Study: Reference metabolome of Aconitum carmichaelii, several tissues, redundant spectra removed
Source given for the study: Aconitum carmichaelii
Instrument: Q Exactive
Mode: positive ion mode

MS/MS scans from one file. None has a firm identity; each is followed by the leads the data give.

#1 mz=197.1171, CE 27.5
107.0858;999 [C8H11+]
133.1012;588 [C10H13+]
197.1170;449 [C11H17O3+ (precursor)]
179.1064;388 [C11H15O2+]
105.0701;294 [C8H9+]
167.1066;252 [C10H15O2+]
151.1116;213 [C10H15O+]
93.0703;177 [C7H9+]
161.0960;176 [C11H13O+]
121.1013;167 [C9H13+]
91.0547;143 [C7H7+]
119.0857;137 [C9H11+]
149.0961;101 [C10H13O+]
81.0705;76 [C6H9+]
79.0548;71 [C6H7+]
109.0651;48 [C7H9O+]
109.1015;46 [C8H13+]
95.0860;42 [C7H11+]
139.0755;42 [C8H11O2+]
151.0754;34
137.0598;33
131.0855;30
67.0549;28
123.1169;26
121.0650;23
137.0962;22
143.0854;22
55.0551;20
69.0342;20
95.0495;20
Interpretation: [M+H]+ of C11H16O3, probably Loliolide, CC1(C)CC(O)CC2(C)OC(=O)C=C12.
Possible structures for C11H16O3 [M+H]+ (probability): Loliolide, CC1(C)CC(O)CC2(C)OC(=O)C=C12: 72%; CC1C2CC(C1CO)C1C(=O)OCC21: 5%; something else: 23%

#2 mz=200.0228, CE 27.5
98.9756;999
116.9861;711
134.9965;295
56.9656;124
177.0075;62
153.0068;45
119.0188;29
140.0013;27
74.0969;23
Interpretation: Likely inorganic or metal-containing ion.

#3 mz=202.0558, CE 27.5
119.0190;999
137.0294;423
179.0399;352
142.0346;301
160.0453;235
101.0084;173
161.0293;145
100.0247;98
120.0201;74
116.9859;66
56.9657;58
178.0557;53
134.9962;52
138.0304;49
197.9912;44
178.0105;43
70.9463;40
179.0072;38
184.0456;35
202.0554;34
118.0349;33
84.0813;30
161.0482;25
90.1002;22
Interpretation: Precursor loses C2H2O to 160.0453, C2H4O2 to 142.0346.

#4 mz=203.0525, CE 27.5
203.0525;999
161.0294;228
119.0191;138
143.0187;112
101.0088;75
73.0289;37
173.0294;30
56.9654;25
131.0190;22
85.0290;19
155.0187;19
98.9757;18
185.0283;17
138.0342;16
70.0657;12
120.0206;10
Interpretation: Tentative composition C6H12NaO6+.

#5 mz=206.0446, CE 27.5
178.0496;999 [C9H8NO3+]
206.0446;518 [C10H8NO4+ (precursor)]
132.0443;259 [C8H6NO+]
179.0531;23
Interpretation: Tentatively xanthurenic acid, O=C(O)c1cc(O)c2cccc(O)c2n1 (C10H7NO4, [M+H]+). Class: Quinolines and derivatives.
Possible structures for C10H7NO4 [M+H]+ (probability): xanthurenic acid, O=C(O)c1cc(O)c2cccc(O)c2n1: 52%; 6-hydroxykynurenic acid, O=C(O)c1cc(=O)c2cc(O)ccc2[nH]1: 4%; something else: 44%

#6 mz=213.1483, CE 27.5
167.0701;999
213.1481;914 [C12H21O3+ (precursor)]
97.0652;907 [C6H9O+]
55.0550;726 [C4H7+]
71.0498;647 [C4H7O+]
97.1015;622 [C7H13+]
107.0494;579 [C7H7O+]
83.0861;420 [C6H11+]
195.1377;418 [C12H19O2+]
125.0961;374 [C8H13O+]
81.0704;292 [C6H9+]
79.0548;287 [C6H7+]
67.0549;258 [C5H7+]
163.0751;222
107.0858;207 [C8H11+]
135.0803;195 [C9H11O+]
93.0703;171 [C7H9+]
195.1014;158
109.1014;147 [C8H13+]
55.0186;144 [C3H3O+]
69.0706;133 [C5H9+]
91.0546;111 [C7H7+]
95.0859;107 [C7H11+]
105.0702;97 [C8H9+]
87.0446;86 [C4H7O2+]
69.0342;82 [C4H5O+]
85.0653;81 [C5H9O+]
103.0545;79 [C8H7+]
135.1167;75 [C10H15+]
189.1122;70
177.1270;68 [C12H17O+]
117.0698;66 [C9H9+]
83.0496;54 [C5H7O+]
123.0441;53
149.1322;51 [C11H17+]
95.0497;44 [C6H7O+]
Interpretation: The ion is C12H21O3+.

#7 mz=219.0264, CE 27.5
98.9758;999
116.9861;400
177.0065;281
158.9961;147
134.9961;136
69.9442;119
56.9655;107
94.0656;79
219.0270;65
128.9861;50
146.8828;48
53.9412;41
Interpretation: Reads as calcium adduct ion (CaC3H12N2O5Na+).

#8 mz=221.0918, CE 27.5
175.0864;999 [C10H11N2O+]
158.0599;734 [C10H8NO+]
130.0651;509 [C9H8N+]
132.0443;382 [C8H6NO+]
157.0760;231 [C10H9N2+]
221.0921;208 [C11H13N2O3+ (precursor)]
94.0656;41 [C6H8N+]
204.0650;31
205.1589;23
Interpretation: Tentatively Oxindolylalanine, NC(CC1C(=O)Nc2ccccc21)C(=O)O (C11H12N2O3, [M+H]+). Class: Indoles and derivatives.
Possible structures for C11H12N2O3 [M+H]+ (probability): Oxindolylalanine, NC(CC1C(=O)Nc2ccccc21)C(=O)O: 64%; O=C(O)C1CC2c3ccccc3NOC2N1: 4%; 2-(3-amino-2-oxo-3,4-dihydro-1H-quinolin-4-yl)acetic acid, NC1C(=O)Nc2ccccc2C1CC(=O)O: 4%; O=C(O)C1CC2(O)c3ccccc3NC2N1: 3%; something else: 25%

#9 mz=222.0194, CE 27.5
222.0194;999 [C5H13KNO4S+ (precursor)]
141.0307;564 [C5H10KO2+]
86.0969;239 [C5H12N+]
162.9462;230 [C2H4KO4S+]
98.9757;207 [H3O4S+]
150.0360;199
56.9655;174
85.0288;138 [C4H5O2+]
97.0287;120 [C5H5O2+]
104.1074;111
213.0524;105
69.0341;95 [C4H5O+]
100.9912;94
119.0017;90
73.0289;87 [C3H5O2+]
110.9757;71 [CH3O4S+]
57.0343;65 [C3H5O+]
177.0411;64
161.0122;62
128.9859;56
219.0178;56
132.0256;54
94.0654;49
119.0177;49
158.9962;44
191.0391;40
61.0291;39 [C2H5O2+]
128.0230;37
105.0205;35
182.0331;33
81.0339;32 [C5H5O+]
116.9858;32
90.0154;28
146.0226;27
99.0446;26 [C5H7O2+]
103.0234;25
Interpretation: Tentative composition C5H13KNO4S+. This spectrum alone may not be enough to confirm it.
Possible structures for C5H13NO4S [M+K]+ (probability): choline sulfate, C[N+](C)(C)CCOS(=O)(=O)[O-]: 46%; something else: 54%

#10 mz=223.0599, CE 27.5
105.0338;999 [C7H5O+]
55.0187;313 [C3H3O+]
101.0237;165 [C4H5O3+]
79.0548;125 [C6H7+]
223.0596;110 [C11H11O5+ (precursor)]
123.0441;105 [C7H7O2+]
95.0496;88 [C6H7O+]
97.0288;77 [C5H5O2+]
77.0391;22
81.0340;20
93.0705;20
149.0236;20
Interpretation: Likely formula C11H10O5 ([M+H]+, ion C11H11O5+). Class: Benzene and substituted derivatives.

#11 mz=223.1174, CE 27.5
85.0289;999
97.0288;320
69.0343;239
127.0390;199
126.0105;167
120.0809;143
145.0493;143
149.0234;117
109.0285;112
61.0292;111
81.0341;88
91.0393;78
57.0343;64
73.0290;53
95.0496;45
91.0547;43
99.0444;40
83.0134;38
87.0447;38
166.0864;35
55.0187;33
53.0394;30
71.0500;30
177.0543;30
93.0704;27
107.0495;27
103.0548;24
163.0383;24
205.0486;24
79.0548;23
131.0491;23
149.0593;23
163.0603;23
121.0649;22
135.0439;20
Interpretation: Formula candidates: C9H19O6+, score 0.81. Top candidate: [M+H]+ of C9H18O6. Under C9H19O6+: main product ions: 145.0493 C6H9O4+, 127.0390 C6H7O3+, 109.0285 C6H5O2+, 99.0444 C5H7O2+, 97.0288 C5H5O2+, 95.0496 C6H7O+, 91.0547 C7H7+, 91.0393 C3H7O3+, 85.0289 C4H5O2+, 81.0341 C5H5O+, 73.0290 C3H5O2+, 69.0343 C4H5O+, 61.0292 C2H5O2+, 57.0343 C3H5O+.

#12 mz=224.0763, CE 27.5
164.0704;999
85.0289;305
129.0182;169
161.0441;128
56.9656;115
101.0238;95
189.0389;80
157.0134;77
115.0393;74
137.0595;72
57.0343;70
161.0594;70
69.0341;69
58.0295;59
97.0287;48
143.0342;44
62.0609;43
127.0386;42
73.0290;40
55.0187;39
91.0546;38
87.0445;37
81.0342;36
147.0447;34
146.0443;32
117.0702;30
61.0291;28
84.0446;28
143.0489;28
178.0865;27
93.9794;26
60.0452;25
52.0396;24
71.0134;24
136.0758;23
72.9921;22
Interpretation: Tentative composition C7H14NO7+. This spectrum alone may not be enough to confirm it. Much of the strong signal is not assigned to this ion.

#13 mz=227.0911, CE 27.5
181.0493;999 [C9H9O4+]
155.0701;606 [C8H11O3+]
140.0467;519 [C7H8O3+•]
73.0291;388 [C3H5O2+]
209.0806;229 [C11H13O4+]
227.0910;147 [C11H15O5+ (precursor)]
95.0496;103 [C6H7O+]
65.0393;93 [C5H5+]
123.0441;86 [C7H7O2+]
153.0542;75 [C8H9O3+]
121.0649;67 [C8H9O+]
55.0186;58 [C3H3O+]
110.0366;50
171.0651;46 [C8H11O4+]
177.0553;44 [C10H9O3+]
85.0288;41 [C4H5O2+]
173.0810;40 [C8H13O4+]
67.0550;38
91.0549;38
82.0419;34
125.0234;33
97.0654;31
149.0599;30
179.0703;28
93.0704;27
167.0706;26
138.0310;23
Interpretation: Tentatively COc1cc(C(=O)CCO)cc(OC)c1O (C11H14O5, [M+H]+). Class: Organooxygen compounds.
Possible structures for C11H14O5 [M+H]+ (probability): COc1cc(C(=O)CCO)cc(OC)c1O: 67%; something else: 33%

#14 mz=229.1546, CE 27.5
229.1544;999 [C11H21N2O3+ (precursor)]
70.0658;403 [C4H8N+]
142.0862;349 [C7H12NO2+]
60.0816;87 [C3H10N+]
58.0659;65 [C3H8N+]
114.0552;44 [C5H8NO2+]
124.0758;35 [C7H10NO+]
114.0915;23 [C6H12NO+]
170.0812;17 [C8H12NO3+]
96.0813;16
68.0501;14
59.0738;13
126.0914;10
116.0708;9
Interpretation: Tentatively Tmap, CC(C(=O)N1CCCC1C(=O)[O-])[N+](C)(C)C (C11H21N2O3, [M]+). Class: Carboxylic acids and derivatives.
Possible structures for C11H20N2O3 [M]+ (probability): Tmap, CC(C(=O)N1CCCC1C(=O)[O-])[N+](C)(C)C: 70%; something else: 30%

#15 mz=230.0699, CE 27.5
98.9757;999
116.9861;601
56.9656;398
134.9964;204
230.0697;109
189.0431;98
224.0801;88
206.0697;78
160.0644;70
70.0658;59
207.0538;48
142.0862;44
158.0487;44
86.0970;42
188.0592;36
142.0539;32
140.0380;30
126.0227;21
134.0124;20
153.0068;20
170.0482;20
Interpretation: Reads as calcium adduct ion (CaC8H16NO4+).

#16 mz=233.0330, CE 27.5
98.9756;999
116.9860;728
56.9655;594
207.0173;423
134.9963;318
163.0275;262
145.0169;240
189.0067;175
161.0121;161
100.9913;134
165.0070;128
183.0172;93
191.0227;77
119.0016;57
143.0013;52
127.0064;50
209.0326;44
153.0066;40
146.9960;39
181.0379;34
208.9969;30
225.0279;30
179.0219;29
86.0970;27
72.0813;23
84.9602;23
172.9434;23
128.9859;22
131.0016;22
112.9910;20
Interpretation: Reads as calcium adduct ion (CaC7H13O6+).
